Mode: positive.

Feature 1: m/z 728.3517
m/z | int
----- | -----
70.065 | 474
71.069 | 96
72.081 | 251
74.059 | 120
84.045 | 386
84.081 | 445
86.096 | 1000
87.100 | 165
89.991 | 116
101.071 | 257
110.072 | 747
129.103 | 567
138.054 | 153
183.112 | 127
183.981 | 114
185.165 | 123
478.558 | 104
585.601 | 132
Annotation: Low-mass fragments fit 110.072 C5H8N3+, 101.071 C4H9N2O+, 86.096 C5H12N+, 84.081 C5H10N+, 84.045 C4H6NO+, 72.081 C4H10N+, 70.065 C4H8N+. Possible markers: 110.072 (histidine immonium), 86.096 (leucine or isoleucine immonium), 84.081 (lysine or pipecolate immonium). RT = 6.0 min CE 32.

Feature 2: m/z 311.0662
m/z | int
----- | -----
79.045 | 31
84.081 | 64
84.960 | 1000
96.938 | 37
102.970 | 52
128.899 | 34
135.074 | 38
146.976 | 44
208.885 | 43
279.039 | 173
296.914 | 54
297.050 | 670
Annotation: Likely inorganic or metal-containing ion. Confidence 0.80. RT = 6.0 min CE 32.

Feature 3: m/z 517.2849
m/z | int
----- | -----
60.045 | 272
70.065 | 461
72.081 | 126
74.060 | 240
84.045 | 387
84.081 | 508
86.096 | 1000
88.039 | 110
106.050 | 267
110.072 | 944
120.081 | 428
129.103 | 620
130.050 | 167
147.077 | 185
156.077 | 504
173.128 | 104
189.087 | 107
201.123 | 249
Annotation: Low-mass fragments fit 156.077 C6H10N3O2+, 147.077 C5H11N2O3+, 130.050 C5H8NO3+, 129.103 C6H13N2O+, 120.081 C8H10N+, 110.072 C5H8N3+, 106.050 C3H8NO3+, 88.039 C3H6NO2+, 86.096 C5H12N+, 84.081 C5H10N+, 84.045 C4H6NO+, 74.060 C3H8NO+, 72.081 C4H10N+, 70.065 C4H8N+, 60.045 C2H6NO+. Possible markers: 120.081 (phenylalanine immonium), 110.072 (histidine immonium), 86.096 (leucine or isoleucine immonium). The spectrum may be mixed. RT = 5.9 min CE 32.

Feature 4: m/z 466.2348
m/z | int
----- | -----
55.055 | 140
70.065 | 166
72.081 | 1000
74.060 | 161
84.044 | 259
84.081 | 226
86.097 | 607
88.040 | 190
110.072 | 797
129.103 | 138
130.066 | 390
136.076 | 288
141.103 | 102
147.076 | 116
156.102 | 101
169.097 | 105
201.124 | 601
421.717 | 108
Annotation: Low-mass fragments fit 169.097 C8H13N2O2+, 156.102 C8H14NO2+, 147.076 C5H11N2O3+, 136.076 C8H10NO+, 110.072 C5H8N3+, 88.040 C3H6NO2+, 86.097 C5H12N+, 84.081 C5H10N+, 84.044 C4H6NO+, 74.060 C3H8NO+, 72.081 C4H10N+, 70.065 C4H8N+, 55.055 C4H7+. Possible markers: 136.076 (tyrosine immonium), 110.072 (histidine immonium), 86.097 (leucine or isoleucine immonium). The spectrum may be mixed. RT = 6.0 min CE 32.

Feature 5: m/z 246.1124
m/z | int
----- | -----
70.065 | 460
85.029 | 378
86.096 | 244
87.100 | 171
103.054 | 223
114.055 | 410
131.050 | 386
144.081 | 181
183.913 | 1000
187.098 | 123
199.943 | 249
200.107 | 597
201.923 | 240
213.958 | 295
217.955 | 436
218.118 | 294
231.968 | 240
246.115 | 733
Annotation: Neutral losses: CH2O2 to 200.107. Low-mass fragments fit 144.081 C10H10N+, 114.055 C5H8NO2+, 103.054 C8H7+, 85.029 C4H5O2+, 70.065 C4H8N+. Possible markers: 70.065 (proline immonium). The spectrum may be mixed. RT = 6.0 min CE 32.

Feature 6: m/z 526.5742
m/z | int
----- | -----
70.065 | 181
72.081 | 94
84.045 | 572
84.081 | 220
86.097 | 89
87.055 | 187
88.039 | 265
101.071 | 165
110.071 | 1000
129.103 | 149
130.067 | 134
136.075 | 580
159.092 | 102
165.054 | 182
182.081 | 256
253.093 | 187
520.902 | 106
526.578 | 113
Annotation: Low-mass fragments fit 159.092 C10H11N2+, 136.075 C8H10NO+, 129.103 C6H13N2O+, 110.071 C5H8N3+, 101.071 C4H9N2O+, 88.039 C3H6NO2+, 87.055 C3H7N2O+, 86.097 C5H12N+, 84.081 C5H10N+, 84.045 C4H6NO+, 72.081 C4H10N+, 70.065 C4H8N+. Possible markers: 136.075 (tyrosine immonium), 110.071 (histidine immonium), 84.081 (lysine or pipecolate immonium). The spectrum may be mixed. RT = 6.0 min CE 32.

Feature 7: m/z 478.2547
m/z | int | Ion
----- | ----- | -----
70.065 | 50 | C4H8N+
84.045 | 87 | C4H6NO+
84.081 | 70 | C5H10N+
86.096 | 66 | C5H12N+
101.072 | 43 | C4H9N2O+
110.071 | 520 | C5H8N3+
120.081 | 32 | 
129.102 | 56 | C6H13N2O+
131.087 | 54 | 
136.088 | 51 | C7H10N3+
143.085 | 37 | 
156.077 | 222 | C6H10N3O2+
182.092 | 43 | C8H12N3O2+
201.124 | 58 | C9H17N2O3+
397.210 | 47 | 
414.240 | 288 | C23H32N3O4+ (CH2O2 + H2O lost)
460.244 | 1000 | C24H34N3O6+ (H2O lost)
478.255 | 1000 | C24H36N3O7+ (precursor)
Annotation: Ion C24H36N3O7+, likely [M+H]+ of C24H35N3O7; structure open. Confidence 0.76. RT = 5.9 min CE 32.

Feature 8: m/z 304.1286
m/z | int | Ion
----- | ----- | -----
55.054 | 20 | 
57.034 | 12 | 
60.081 | 110 | C3H10N+
67.055 | 14 | 
81.070 | 16 | 
83.086 | 16 | 
85.028 | 1000 | C4H5O2+
97.101 | 91 | C7H13+
99.080 | 13 | 
103.039 | 33 | 
107.086 | 23 | 
110.072 | 14 | 
125.096 | 294 | C8H13O+
130.066 | 12 | 
143.107 | 201 | 
144.102 | 48 | C7H14NO2+
156.077 | 13 | 
227.128 | 204 | 
Annotation: Tentatively indol-3-ylacetylglutamine, NC(=O)CCC(NC(=O)Cc1c[nH]c2ccccc12)C(=O)O (C15H17N3O4, [M+H]+). This scan alone may not settle the call. Confidence 0.64. The spectrum may be mixed. RT = 6.1 min CE 32.
Chance of each structure for C15H17N3O4 [M+H]+: 0.64 indol-3-ylacetylglutamine, NC(=O)CCC(NC(=O)Cc1c[nH]c2ccccc12)C(=O)O | 0.36 other

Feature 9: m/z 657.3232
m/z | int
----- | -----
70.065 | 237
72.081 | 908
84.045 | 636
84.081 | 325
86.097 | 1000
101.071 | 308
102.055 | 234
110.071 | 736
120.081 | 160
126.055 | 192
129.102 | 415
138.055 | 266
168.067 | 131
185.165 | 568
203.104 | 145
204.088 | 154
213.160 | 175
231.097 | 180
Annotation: Low-mass fragments fit 129.102 C6H13N2O+, 126.055 C6H8NO2+, 120.081 C8H10N+, 110.071 C5H8N3+, 102.055 C4H8NO2+, 101.071 C4H9N2O+, 86.097 C5H12N+, 84.081 C5H10N+, 84.045 C4H6NO+, 72.081 C4H10N+, 70.065 C4H8N+. Possible markers: 120.081 (phenylalanine immonium), 110.071 (histidine immonium), 86.097 (leucine or isoleucine immonium). The spectrum may be mixed. RT = 5.9 min CE 32.

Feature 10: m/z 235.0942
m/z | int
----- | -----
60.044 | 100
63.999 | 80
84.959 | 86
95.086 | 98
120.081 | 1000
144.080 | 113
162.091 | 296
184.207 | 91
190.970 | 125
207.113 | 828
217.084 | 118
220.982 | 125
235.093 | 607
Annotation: Neutral losses: H2O to 217.084. Low-mass fragments fit 95.086 C7H11+, 60.044 C2H6NO+. RT = 6.1 min CE 32.

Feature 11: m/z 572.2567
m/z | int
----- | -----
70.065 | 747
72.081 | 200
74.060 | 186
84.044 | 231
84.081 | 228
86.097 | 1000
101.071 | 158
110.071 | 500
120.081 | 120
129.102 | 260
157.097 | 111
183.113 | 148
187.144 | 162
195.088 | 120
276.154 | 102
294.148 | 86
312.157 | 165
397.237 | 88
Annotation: Candidate ion formulas, none certain: C24H38N5O11+ (96% of fragment height). If right, neutral C24H37N5O11, [M+H]+. Assuming C24H38N5O11+: peaks explained: 312.157 C14H22N3O5+, 195.088 C8H11N4O2+, 187.144 C9H19N2O2+, 183.113 C9H15N2O2+, 157.097 C7H13N2O2+, 129.102 C6H13N2O+, 120.081 C8H10N+, 110.071 C5H8N3+, 101.071 C4H9N2O+, 86.097 C5H12N+, 84.081 C5H10N+, 84.044 C4H6NO+, 74.060 C3H8NO+, 72.081 C4H10N+, 70.065 C4H8N+. The spectrum may be mixed. RT = 6.1 min CE 32.

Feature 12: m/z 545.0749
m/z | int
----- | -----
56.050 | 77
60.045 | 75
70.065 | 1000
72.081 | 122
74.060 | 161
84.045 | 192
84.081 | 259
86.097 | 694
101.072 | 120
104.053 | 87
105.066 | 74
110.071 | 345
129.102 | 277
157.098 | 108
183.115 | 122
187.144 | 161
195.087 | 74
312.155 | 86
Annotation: Low-mass fragments fit 157.098 C7H13N2O2+, 129.102 C6H13N2O+, 110.071 C5H8N3+, 105.066 C3H9N2O2+, 86.097 C5H12N+, 84.081 C5H10N+, 84.045 C4H6NO+, 74.060 C3H8NO+, 72.081 C4H10N+, 70.065 C4H8N+, 60.045 C2H6NO+, 56.050 C3H6N+. Possible markers: 110.071 (histidine immonium), 86.097 (leucine or isoleucine immonium), 84.081 (lysine or pipecolate immonium). RT = 5.8 min CE 32.

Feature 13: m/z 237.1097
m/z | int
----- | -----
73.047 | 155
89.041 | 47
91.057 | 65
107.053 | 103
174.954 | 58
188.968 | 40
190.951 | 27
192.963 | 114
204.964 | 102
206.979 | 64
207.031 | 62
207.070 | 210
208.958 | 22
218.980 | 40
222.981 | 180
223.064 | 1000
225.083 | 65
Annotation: Likely siloxane background ion. Confidence 0.95. The spectrum may be mixed. RT = 6.1 min CE 32.

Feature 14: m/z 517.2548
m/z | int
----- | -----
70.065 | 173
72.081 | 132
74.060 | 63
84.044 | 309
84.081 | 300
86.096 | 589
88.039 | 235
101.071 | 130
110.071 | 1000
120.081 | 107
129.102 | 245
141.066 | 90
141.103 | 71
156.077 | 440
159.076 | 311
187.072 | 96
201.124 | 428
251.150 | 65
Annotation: Low-mass fragments fit 156.077 C6H10N3O2+, 141.066 C6H9N2O2+, 129.102 C6H13N2O+, 120.081 C8H10N+, 110.071 C5H8N3+, 101.071 C4H9N2O+, 88.039 C3H6NO2+, 86.096 C5H12N+, 84.081 C5H10N+, 84.044 C4H6NO+, 74.060 C3H8NO+, 72.081 C4H10N+, 70.065 C4H8N+. Possible markers: 110.071 (histidine immonium), 86.096 (leucine or isoleucine immonium), 84.081 (lysine or pipecolate immonium). The spectrum may be mixed. RT = 6.0 min CE 32.

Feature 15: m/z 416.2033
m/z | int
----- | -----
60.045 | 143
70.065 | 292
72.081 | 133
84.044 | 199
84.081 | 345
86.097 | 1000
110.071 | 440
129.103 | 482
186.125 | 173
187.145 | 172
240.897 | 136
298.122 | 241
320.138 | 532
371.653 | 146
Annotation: Low-mass fragments fit 110.071 C5H8N3+, 86.097 C5H12N+, 84.081 C5H10N+, 84.044 C4H6NO+, 70.065 C4H8N+, 60.045 C2H6NO+. Possible markers: 110.071 (histidine immonium), 86.097 (leucine or isoleucine immonium), 84.081 (lysine or pipecolate immonium). RT = 5.9 min CE 32.

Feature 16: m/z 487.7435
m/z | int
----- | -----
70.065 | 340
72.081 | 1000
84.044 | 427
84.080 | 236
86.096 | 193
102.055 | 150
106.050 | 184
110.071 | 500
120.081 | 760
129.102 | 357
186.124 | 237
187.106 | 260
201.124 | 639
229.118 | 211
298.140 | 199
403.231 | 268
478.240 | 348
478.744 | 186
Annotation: Low-mass fragments fit 129.102 C6H13N2O+, 120.081 C8H10N+, 110.071 C5H8N3+, 106.050 C3H8NO3+, 102.055 C4H8NO2+, 86.096 C5H12N+, 84.044 C4H6NO+, 72.081 C4H10N+, 70.065 C4H8N+. Possible markers: 120.081 (phenylalanine immonium), 110.071 (histidine immonium), 86.096 (leucine or isoleucine immonium). The spectrum may be mixed. RT = 6.1 min CE 32.

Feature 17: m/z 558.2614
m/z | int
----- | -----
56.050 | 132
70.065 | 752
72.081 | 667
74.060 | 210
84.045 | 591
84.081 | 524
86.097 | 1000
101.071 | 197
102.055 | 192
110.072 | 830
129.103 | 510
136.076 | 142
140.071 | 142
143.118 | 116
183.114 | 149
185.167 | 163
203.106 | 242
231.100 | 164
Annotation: Low-mass fragments fit 136.076 C8H10NO+, 102.055 C4H8NO2+, 101.071 C4H9N2O+, 86.097 C5H12N+, 84.081 C5H10N+, 84.045 C4H6NO+, 74.060 C3H8NO+, 72.081 C4H10N+, 70.065 C4H8N+, 56.050 C3H6N+. Possible markers: 86.097 (leucine or isoleucine immonium), 84.081 (lysine or pipecolate immonium), 84.045 (glutamate or glutamine fragment). RT = 5.8 min CE 32.

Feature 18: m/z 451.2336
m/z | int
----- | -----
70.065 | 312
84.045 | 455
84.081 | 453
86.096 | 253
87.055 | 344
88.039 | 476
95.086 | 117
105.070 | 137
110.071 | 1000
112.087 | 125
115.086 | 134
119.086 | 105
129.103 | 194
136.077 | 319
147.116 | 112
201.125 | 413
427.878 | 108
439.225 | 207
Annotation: Low-mass fragments fit 147.116 C11H15+, 129.103 C6H13N2O+, 115.086 C5H11N2O+, 112.087 C5H10N3+, 110.071 C5H8N3+, 105.070 C8H9+, 95.086 C7H11+, 88.039 C3H6NO2+, 87.055 C3H7N2O+, 86.096 C5H12N+, 84.081 C5H10N+, 84.045 C4H6NO+, 70.065 C4H8N+. Possible markers: 110.071 (histidine immonium), 86.096 (leucine or isoleucine immonium), 84.081 (lysine or pipecolate immonium). RT = 6.0 min CE 32.

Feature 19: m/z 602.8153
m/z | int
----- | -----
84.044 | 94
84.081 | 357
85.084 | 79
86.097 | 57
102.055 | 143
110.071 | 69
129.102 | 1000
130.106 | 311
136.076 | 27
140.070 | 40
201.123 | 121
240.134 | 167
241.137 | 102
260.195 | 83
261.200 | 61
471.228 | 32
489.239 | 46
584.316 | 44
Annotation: Low-mass fragments fit 129.102 C6H13N2O+, 110.071 C5H8N3+, 102.055 C4H8NO2+, 86.097 C5H12N+, 84.081 C5H10N+, 84.044 C4H6NO+. Possible markers: 84.081 (lysine or pipecolate immonium). The spectrum may be mixed. RT = 6.0 min CE 32.

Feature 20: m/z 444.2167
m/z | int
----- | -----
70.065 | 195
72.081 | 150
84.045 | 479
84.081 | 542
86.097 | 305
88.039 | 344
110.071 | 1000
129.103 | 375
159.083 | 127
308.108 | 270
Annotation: Low-mass fragments fit 110.071 C5H8N3+, 88.039 C3H6NO2+, 86.097 C5H12N+, 84.081 C5H10N+, 84.045 C4H6NO+, 72.081 C4H10N+, 70.065 C4H8N+. Possible markers: 110.071 (histidine immonium), 86.097 (leucine or isoleucine immonium), 84.081 (lysine or pipecolate immonium). The spectrum may be mixed. RT = 6.0 min CE 32.

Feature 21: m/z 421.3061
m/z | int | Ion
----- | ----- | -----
72.081 | 108 | C4H10N+
81.070 | 37 | C6H9+
84.044 | 70 | C4H6NO+
84.080 | 30 | C5H10N+
86.096 | 71 | C5H12N+
99.080 | 24 | C6H11O+
108.080 | 28 | C7H10N+
110.072 | 116 | 
129.066 | 45 | C5H9N2O2+
156.078 | 72 | 
161.121 | 60 | C11H15N+•
234.148 | 111 | 
243.110 | 36 | 
288.195 | 31 | 
305.219 | 24 | 
350.231 | 142 | 
404.281 | 134 | C24H38NO4+ (NH3 lost)
421.307 | 1000 | C24H41N2O4+ (precursor)
Annotation: Best ion formula, uncertain: C24H41N2O4+. Confidence 0.66. RT = 6.0 min CE 32.

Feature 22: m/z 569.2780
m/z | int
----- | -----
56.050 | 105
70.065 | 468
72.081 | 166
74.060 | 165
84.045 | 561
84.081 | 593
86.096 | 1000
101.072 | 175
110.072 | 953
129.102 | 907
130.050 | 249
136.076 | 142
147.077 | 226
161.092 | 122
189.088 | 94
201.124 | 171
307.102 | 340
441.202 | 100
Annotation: Low-mass fragments fit 161.092 C6H13N2O3+, 147.077 C5H11N2O3+, 136.076 C8H10NO+, 130.050 C5H8NO3+, 129.102 C6H13N2O+, 110.072 C5H8N3+, 86.096 C5H12N+, 84.081 C5H10N+, 84.045 C4H6NO+, 74.060 C3H8NO+, 72.081 C4H10N+, 70.065 C4H8N+, 56.050 C3H6N+. Possible markers: 110.072 (histidine immonium), 86.096 (leucine or isoleucine immonium), 84.081 (lysine or pipecolate immonium). Candidate ion formulas, none certain: C21H41N6O12+ (93% of fragment height). The spectrum may be mixed. RT = 5.9 min CE 32.

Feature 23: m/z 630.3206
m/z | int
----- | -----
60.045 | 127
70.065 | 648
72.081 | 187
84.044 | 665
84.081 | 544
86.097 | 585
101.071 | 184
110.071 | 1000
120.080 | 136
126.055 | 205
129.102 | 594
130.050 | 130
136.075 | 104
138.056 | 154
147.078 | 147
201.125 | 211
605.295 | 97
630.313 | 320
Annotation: Low-mass fragments fit 138.056 C7H8NO2+, 136.075 C8H10NO+, 130.050 C5H8NO3+, 129.102 C6H13N2O+, 126.055 C6H8NO2+, 120.080 C8H10N+, 110.071 C5H8N3+, 101.071 C4H9N2O+, 86.097 C5H12N+, 84.081 C5H10N+, 84.044 C4H6NO+, 72.081 C4H10N+, 70.065 C4H8N+, 60.045 C2H6NO+. Possible markers: 110.071 (histidine immonium), 86.097 (leucine or isoleucine immonium), 84.081 (lysine or pipecolate immonium). Candidate ion formulas, none certain: C33H48N3O7S+ (89% of fragment height). The spectrum may be mixed. RT = 6.0 min CE 32.

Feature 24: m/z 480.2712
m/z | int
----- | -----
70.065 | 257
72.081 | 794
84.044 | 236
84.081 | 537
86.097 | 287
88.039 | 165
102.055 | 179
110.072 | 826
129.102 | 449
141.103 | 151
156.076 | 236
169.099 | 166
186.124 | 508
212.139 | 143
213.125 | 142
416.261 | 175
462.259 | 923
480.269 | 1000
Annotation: Low-mass fragments fit 141.103 C7H13N2O+, 129.102 C6H13N2O+, 110.072 C5H8N3+, 102.055 C4H8NO2+, 88.039 C3H6NO2+, 86.097 C5H12N+, 84.081 C5H10N+, 84.044 C4H6NO+, 72.081 C4H10N+, 70.065 C4H8N+. Possible markers: 110.072 (histidine immonium), 86.097 (leucine or isoleucine immonium), 84.081 (lysine or pipecolate immonium). Candidate ion formulas, none certain: C24H38N3O7+ (81% of fragment height). The spectrum may be mixed. RT = 6.0 min CE 32.

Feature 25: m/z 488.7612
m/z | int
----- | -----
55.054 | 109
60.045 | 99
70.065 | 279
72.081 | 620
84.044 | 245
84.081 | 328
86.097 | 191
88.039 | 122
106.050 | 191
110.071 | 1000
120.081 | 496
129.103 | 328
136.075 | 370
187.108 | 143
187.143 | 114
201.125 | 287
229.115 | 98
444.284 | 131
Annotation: Low-mass fragments fit 136.075 C8H10NO+, 129.103 C6H13N2O+, 120.081 C8H10N+, 110.071 C5H8N3+, 106.050 C3H8NO3+, 88.039 C3H6NO2+, 86.097 C5H12N+, 84.081 C5H10N+, 84.044 C4H6NO+, 72.081 C4H10N+, 70.065 C4H8N+, 60.045 C2H6NO+, 55.054 C4H7+. Possible markers: 136.075 (tyrosine immonium), 120.081 (phenylalanine immonium), 110.071 (histidine immonium). RT = 6.1 min CE 32.

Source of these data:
MS platform: Thermo Q Exactive HF-X Orbitrap
Run type: pooled QC
Sample: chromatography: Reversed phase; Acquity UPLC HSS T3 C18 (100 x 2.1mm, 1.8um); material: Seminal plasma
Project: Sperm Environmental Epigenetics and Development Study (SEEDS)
